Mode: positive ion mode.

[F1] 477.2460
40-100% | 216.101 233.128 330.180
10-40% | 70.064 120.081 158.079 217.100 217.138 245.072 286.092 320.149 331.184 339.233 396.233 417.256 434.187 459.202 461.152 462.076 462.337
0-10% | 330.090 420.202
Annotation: Small ions: 120.081 C8H10N+. Often a marker: 120.081 (phenylalanine immonium); isomers are possible. Tentative formulas, best first: C22H41N2O5S2+ (66% of fragment height). Retention 4.1 min.

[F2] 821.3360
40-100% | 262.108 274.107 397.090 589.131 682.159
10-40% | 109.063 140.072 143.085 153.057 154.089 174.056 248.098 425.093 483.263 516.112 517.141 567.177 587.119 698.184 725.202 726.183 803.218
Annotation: Small ions: 143.085 C11H11+, 140.072 C7H10NO2+. Retention 4.1 min.

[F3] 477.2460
40-100% | 216.103 [C13H14NO2+] 233.126 [C8H17N4O4+] 330.181 [C18H24N3O3+]
10-40% | 70.067 120.080 [C8H10N+] 159.093 217.131 237.076 [C12H13O5+] 304.092 [C14H14N3O5+] 308.185 [C15H24N4O3+•] 331.188 [C16H23N6O2+] 477.240
0-10% | 144.076 [C5H10N3O2+] 176.101 217.104 218.107 245.129 [C14H17N2O2+] 285.077 [C16H13O5+] 311.156 361.188 [C18H25N4O4+] 431.081 461.139
Annotation: Best ion formula, uncertain: C22H33N6O6+. Retention 4.0 min.
Ranked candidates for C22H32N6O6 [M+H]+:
11% CC(O)C(NC(=O)CNC(=O)C1CCCN1C(=O)C(N)Cc1ccccc1)C(=O)NCC(N)=O (in silico)
89% none of these

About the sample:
Species: Lecanicillium psalliotae
Acquired on: Xevo TQ MS
Study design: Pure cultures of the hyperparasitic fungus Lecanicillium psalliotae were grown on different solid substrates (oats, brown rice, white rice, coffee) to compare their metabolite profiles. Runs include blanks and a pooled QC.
Medium: brown rice
Strain: H35
Project: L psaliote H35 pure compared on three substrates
